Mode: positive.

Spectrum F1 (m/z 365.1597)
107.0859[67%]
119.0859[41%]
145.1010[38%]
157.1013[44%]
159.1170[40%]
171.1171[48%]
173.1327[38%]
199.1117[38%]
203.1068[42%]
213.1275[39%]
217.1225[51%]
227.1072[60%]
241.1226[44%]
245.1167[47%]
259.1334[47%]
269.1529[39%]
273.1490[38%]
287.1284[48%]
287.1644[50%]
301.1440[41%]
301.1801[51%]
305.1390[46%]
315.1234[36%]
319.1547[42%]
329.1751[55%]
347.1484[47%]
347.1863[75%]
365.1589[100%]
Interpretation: Likely formula C19H24O7 ([M+H]+, ion C19H25O7+). (p = 0.84). tR 439 s.
Assigned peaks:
107.0859: C8H11+
119.0859: C9H11+
157.1013: C12H13+
159.1170: C12H15+
171.1171: C13H15+
173.1327: C13H17+
199.1117: C14H15O+
203.1068: C13H15O2+
213.1275: C15H17O+
217.1225: C14H17O2+
227.1072: C15H15O2+
241.1226: C16H17O2+
259.1334: C16H19O3+
273.1490: C17H21O3+
287.1284: C17H19O4+
287.1644: C18H23O3+
301.1440: C18H21O4+
305.1390: C17H21O5+
315.1234: C18H19O5+
319.1547: C18H23O5+
365.1589: C19H25O7+ precursor

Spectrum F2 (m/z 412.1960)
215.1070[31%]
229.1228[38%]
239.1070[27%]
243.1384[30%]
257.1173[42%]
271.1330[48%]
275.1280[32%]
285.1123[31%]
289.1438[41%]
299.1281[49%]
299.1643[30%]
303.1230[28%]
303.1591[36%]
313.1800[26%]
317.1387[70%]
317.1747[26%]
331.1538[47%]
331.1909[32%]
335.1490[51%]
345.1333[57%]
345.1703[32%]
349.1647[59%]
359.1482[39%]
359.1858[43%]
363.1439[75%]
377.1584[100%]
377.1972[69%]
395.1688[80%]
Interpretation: Likely formula C20H26O8 ([M+NH4]+, ion C20H30NO8+). (p = 0.98). tR 436 s.
Assigned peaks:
215.1070: C14H15O2+
229.1228: C15H17O2+
243.1384: C16H19O2+
271.1330: C17H19O3+
275.1280: C16H19O4+
285.1123: C17H17O4+
289.1438: C17H21O4+
299.1281: C18H19O4+
299.1643: C19H23O3+
303.1230: C17H19O5+
303.1591: C18H23O4+
317.1387: C18H21O5+
317.1747: C19H25O4+
335.1490: C18H23O6+
345.1333: C19H21O6+
349.1647: C19H25O6+
363.1439: C19H23O7+

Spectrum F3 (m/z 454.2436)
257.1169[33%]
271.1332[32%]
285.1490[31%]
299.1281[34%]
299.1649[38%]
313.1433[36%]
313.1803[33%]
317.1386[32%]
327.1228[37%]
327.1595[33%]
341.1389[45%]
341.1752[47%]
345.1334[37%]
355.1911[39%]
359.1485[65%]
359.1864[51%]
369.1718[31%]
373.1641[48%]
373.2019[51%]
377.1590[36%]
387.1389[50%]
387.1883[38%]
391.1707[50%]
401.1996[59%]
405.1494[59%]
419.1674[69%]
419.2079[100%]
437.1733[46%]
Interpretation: Likely formula C23H32O8 ([M+NH4]+, ion C23H36NO8+). tR 442 s.

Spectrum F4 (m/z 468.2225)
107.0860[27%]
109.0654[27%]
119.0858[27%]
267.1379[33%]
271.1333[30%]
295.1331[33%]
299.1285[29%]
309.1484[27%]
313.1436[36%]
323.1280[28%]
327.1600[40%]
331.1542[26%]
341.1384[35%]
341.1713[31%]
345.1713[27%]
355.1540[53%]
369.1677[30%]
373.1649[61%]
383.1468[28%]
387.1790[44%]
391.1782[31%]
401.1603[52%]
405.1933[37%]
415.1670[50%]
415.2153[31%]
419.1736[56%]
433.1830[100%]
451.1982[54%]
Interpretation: Likely formula C23H30O9 ([M+NH4]+, ion C23H34NO9+). (p = 0.98). tR 427 s.
Assigned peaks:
107.0860: C8H11+
109.0654: C7H9O+
119.0858: C9H11+
271.1333: C17H19O3+
309.1484: C20H21O3+
323.1280: C20H19O4+
327.1600: C20H23O4+
331.1542: C19H23O5+
341.1384: C20H21O5+
345.1713: C20H25O5+
355.1540: C21H23O5+
373.1649: C21H25O6+
391.1782: C21H27O7+
401.1603: C22H25O7+
405.1933: C22H29O7+
451.1982: C23H31O9+

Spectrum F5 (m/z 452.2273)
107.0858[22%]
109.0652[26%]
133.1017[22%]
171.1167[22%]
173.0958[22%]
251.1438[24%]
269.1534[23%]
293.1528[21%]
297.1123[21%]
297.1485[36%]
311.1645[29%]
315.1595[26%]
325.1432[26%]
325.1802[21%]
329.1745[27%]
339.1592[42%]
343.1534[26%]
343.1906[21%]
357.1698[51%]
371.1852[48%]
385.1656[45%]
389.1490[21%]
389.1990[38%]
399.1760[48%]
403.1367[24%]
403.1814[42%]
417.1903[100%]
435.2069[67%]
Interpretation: Likely formula C23H30O8 ([M+NH4]+, ion C23H34NO8+). tR 451 s.

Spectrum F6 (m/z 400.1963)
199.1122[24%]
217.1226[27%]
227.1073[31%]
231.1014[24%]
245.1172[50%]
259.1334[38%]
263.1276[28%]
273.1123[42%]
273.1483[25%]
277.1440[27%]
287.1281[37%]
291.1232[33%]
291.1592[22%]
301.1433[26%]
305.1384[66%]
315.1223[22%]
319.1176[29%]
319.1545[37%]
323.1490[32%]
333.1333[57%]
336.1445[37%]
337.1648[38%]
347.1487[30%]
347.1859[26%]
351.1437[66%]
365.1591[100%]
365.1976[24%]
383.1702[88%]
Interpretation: Ion formula C19H30NO8+; adduct and structure open. (p = 1.00). tR 448 s.
Assigned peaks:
199.1122: C14H15O+
217.1226: C14H17O2+
259.1334: C16H19O3+
273.1123: C16H17O4+
277.1440: C16H21O4+
287.1281: C17H19O4+
291.1232: C16H19O5+
291.1592: C17H23O4+
301.1433: C18H21O4+
305.1384: C17H21O5+
319.1176: C17H19O6+
319.1545: C18H23O5+
323.1490: C17H23O6+
333.1333: C18H21O6+
336.1445: C17H22NO6+
337.1648: C18H25O6+
351.1437: C18H23O7+
383.1702: C19H27O8+

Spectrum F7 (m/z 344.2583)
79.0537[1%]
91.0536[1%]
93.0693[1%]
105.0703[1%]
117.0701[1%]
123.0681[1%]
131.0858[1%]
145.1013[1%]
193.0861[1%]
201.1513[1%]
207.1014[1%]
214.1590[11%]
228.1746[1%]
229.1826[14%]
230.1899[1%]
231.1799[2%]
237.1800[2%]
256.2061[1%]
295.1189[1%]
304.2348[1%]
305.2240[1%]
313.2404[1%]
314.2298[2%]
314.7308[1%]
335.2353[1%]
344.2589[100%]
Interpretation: Likely formula C22H33NO2 ([M+H]+, ion C22H34NO2+). (p = 0.84). tR 453 s.
Assigned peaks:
79.0537: C6H7+
91.0536: C7H7+
105.0703: C8H9+
117.0701: C9H9+
131.0858: C10H11+
214.1590: C15H20N+
229.1826: C16H23N+•
256.2061: C18H26N+
344.2589: C22H34NO2+ precursor

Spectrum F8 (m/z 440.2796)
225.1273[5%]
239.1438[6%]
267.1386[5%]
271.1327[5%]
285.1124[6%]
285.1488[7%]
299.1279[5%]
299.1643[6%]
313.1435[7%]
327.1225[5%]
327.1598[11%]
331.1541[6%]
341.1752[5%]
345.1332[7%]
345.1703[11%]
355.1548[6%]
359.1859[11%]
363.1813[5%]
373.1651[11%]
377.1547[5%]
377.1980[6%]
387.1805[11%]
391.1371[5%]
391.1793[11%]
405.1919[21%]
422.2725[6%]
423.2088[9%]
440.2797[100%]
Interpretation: Formula: undetermined. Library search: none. tR 453 s.

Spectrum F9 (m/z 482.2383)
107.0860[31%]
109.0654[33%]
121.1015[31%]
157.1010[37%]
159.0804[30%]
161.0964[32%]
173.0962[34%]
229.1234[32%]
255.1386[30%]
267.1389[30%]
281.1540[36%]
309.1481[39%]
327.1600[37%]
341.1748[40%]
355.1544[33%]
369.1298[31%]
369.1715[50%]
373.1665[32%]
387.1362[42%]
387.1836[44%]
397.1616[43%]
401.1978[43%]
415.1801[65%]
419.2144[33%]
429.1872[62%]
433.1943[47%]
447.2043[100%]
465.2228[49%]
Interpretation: Ion formula C24H36NO9+; adduct and structure open. A better scan would help confirm this. (p = 0.98). tR 442 s.
Assigned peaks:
107.0860: C8H11+
109.0654: C7H9O+
121.1015: C9H13+
157.1010: C12H13+
159.0804: C11H11O+
161.0964: C11H13O+
229.1234: C15H17O2+
255.1386: C17H19O2+
341.1748: C21H25O4+
355.1544: C21H23O5+
369.1715: C22H25O5+
373.1665: C21H25O6+
401.1978: C23H29O6+
447.2043: C24H31O8+

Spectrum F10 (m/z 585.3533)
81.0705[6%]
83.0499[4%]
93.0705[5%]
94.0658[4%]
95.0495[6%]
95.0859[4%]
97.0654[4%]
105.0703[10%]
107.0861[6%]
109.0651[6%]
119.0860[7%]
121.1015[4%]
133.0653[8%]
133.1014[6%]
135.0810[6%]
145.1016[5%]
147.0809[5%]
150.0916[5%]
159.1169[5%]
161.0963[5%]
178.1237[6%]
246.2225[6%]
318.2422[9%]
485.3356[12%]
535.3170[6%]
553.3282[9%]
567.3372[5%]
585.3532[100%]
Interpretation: Best ion formula, uncertain: C33H49N2O7+. (p = 0.71). tR 443 s.
Assigned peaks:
81.0705: C6H9+
83.0499: C5H7O+
93.0705: C7H9+
94.0658: C6H8N+
95.0495: C6H7O+
95.0859: C7H11+
97.0654: C6H9O+
105.0703: C8H9+
107.0861: C8H11+
109.0651: C7H9O+
119.0860: C9H11+
121.1015: C9H13+
133.0653: C9H9O+
133.1014: C10H13+
135.0810: C9H11O+
147.0809: C10H11O+
150.0916: C9H12NO+
159.1169: C12H15+
161.0963: C11H13O+
178.1237: C11H16NO+
246.2225: C17H28N+
535.3170: C32H43N2O5+
553.3282: C32H45N2O6+
585.3532: C33H49N2O7+ precursor

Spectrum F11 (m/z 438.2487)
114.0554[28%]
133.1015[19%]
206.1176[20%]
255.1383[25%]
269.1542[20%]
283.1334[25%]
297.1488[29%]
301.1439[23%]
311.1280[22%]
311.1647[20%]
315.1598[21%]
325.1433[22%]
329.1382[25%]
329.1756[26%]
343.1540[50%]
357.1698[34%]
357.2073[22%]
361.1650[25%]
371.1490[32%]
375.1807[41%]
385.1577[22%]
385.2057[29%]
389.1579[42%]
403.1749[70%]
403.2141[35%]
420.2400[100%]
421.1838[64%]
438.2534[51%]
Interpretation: Mass differences fit H2O to 420.2400, H2O + NH3 to 403.2141. Small ions: 133.1015 C10H13+, 114.0554 C5H8NO2+. Formula: undetermined. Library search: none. tR 459 s.

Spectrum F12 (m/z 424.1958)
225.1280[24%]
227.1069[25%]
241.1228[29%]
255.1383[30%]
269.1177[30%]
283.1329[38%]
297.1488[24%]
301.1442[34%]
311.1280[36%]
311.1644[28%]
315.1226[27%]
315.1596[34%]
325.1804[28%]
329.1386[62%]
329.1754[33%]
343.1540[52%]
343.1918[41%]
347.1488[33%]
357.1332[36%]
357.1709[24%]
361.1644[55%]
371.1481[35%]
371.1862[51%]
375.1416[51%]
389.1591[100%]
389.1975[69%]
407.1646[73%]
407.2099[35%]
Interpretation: Likely formula C21H26O8 ([M+NH4]+, ion C21H30NO8+). (p = 0.94). tR 427 s.
Assigned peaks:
225.1280: C16H17O+
227.1069: C15H15O2+
241.1228: C16H17O2+
255.1383: C17H19O2+
283.1329: C18H19O3+
297.1488: C19H21O3+
301.1442: C18H21O4+
311.1280: C19H19O4+
311.1644: C20H23O3+
315.1226: C18H19O5+
315.1596: C19H23O4+
329.1386: C19H21O5+
329.1754: C20H25O4+
343.1540: C20H23O5+
347.1488: C19H23O6+
357.1332: C20H21O6+

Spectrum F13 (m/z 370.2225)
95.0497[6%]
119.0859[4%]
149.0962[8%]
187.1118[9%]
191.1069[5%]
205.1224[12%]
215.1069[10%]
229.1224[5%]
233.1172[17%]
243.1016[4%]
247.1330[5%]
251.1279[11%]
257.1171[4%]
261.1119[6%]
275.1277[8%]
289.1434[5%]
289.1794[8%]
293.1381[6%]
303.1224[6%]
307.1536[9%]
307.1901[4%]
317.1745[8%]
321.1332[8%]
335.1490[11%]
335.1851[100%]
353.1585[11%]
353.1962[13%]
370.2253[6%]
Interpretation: Likely formula C19H28O6 ([M+NH4]+, ion C19H32NO6+). tR 444 s.

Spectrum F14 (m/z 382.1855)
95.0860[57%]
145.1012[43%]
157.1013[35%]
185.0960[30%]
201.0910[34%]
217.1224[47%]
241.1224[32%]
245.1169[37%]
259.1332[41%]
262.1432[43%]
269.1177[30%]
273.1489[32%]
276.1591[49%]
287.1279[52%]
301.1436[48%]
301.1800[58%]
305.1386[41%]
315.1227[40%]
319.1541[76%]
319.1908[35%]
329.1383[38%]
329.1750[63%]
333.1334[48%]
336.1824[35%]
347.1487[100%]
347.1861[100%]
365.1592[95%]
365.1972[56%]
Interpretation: Ion formula C19H28NO7+; adduct and structure open. (p = 0.99). tR 423 s.
Assigned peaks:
95.0860: C7H11+
157.1013: C12H13+
185.0960: C13H13O+
201.0910: C13H13O2+
217.1224: C14H17O2+
241.1224: C16H17O2+
259.1332: C16H19O3+
269.1177: C17H17O3+
273.1489: C17H21O3+
287.1279: C17H19O4+
301.1436: C18H21O4+
305.1386: C17H21O5+
315.1227: C18H19O5+
319.1541: C18H23O5+
329.1383: C19H21O5+
333.1334: C18H21O6+
336.1824: C18H26NO5+

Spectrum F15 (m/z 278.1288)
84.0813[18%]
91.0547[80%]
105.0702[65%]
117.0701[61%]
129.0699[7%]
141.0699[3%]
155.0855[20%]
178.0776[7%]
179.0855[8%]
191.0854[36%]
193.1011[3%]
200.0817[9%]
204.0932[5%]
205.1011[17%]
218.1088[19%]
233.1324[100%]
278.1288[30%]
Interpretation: Ion formula C17H16N3O+; adduct and structure open. A better scan would help confirm this. (p = 0.96). tR 446 s.
Assigned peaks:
84.0813: C5H10N+
91.0547: C7H7+
105.0702: C8H9+
117.0701: C9H9+
129.0699: C10H9+
155.0855: C12H11+
179.0855: C14H11+
191.0854: C15H11+
200.0817: C11H10N3O+
205.1011: C16H13+
278.1288: C17H16N3O+ precursor

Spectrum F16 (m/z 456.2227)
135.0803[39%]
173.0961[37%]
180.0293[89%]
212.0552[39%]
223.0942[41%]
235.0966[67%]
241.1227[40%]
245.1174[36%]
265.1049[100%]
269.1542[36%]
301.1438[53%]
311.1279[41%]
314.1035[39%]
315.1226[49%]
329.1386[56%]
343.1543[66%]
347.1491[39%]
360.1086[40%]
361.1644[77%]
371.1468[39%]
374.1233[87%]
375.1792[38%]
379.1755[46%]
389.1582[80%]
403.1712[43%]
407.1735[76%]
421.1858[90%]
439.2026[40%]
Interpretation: Ion formula C22H34NO9+; adduct and structure open. (p = 0.99). tR 455 s.
Assigned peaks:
135.0803: C9H11O+
180.0293: C8H6NO4+
212.0552: C9H10NO5+
235.0966: C13H15O4+
241.1227: C16H17O2+
245.1174: C15H17O3+
311.1279: C19H19O4+
329.1386: C19H21O5+
343.1543: C20H23O5+
347.1491: C19H23O6+
361.1644: C20H25O6+
379.1755: C20H27O7+
421.1858: C22H29O8+

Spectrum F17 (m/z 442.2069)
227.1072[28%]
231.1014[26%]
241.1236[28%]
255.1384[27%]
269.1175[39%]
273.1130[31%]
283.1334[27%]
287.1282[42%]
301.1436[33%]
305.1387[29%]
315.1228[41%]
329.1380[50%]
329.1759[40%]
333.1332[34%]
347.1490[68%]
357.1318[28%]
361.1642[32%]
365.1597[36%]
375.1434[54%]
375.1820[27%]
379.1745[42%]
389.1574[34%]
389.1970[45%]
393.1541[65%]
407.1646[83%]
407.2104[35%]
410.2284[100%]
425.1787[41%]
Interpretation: Ion formula C21H32NO9+; adduct and structure open. A better scan would help confirm this. tR 432 s.

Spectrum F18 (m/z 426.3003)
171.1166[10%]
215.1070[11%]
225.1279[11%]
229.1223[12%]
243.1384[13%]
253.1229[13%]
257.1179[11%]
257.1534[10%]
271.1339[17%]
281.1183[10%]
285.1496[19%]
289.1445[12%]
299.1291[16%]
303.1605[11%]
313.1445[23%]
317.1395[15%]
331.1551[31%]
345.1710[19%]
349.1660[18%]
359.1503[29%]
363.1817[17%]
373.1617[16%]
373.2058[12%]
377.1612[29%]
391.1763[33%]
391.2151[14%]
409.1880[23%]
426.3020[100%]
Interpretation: Best ion formula, uncertain: C27H40NO3+. A better scan would help confirm this. Much of the strong signal is not assigned to this ion. tR 454 s.

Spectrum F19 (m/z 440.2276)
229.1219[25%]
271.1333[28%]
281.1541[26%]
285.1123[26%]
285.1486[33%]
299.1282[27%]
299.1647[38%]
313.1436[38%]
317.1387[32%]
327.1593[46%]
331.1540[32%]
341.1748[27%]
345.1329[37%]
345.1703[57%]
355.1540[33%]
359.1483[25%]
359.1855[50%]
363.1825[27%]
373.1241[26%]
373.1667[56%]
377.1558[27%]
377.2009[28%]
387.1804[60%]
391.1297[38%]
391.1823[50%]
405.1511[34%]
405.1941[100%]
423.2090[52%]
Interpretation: Likely formula C22H30O8 ([M+NH4]+, ion C22H34NO8+). (p = 0.97). tR 444 s.
Assigned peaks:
281.1541: C19H21O2+
299.1647: C19H23O3+
313.1436: C19H21O4+
327.1593: C20H23O4+
331.1540: C19H23O5+
341.1748: C21H25O4+
345.1703: C20H25O5+
355.1540: C21H23O5+
359.1855: C21H27O5+
363.1825: C20H27O6+
373.1667: C21H25O6+
387.1804: C22H27O6+

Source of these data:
Source given for the study: environmental samples
Acquired on: Q Exactive
Preparation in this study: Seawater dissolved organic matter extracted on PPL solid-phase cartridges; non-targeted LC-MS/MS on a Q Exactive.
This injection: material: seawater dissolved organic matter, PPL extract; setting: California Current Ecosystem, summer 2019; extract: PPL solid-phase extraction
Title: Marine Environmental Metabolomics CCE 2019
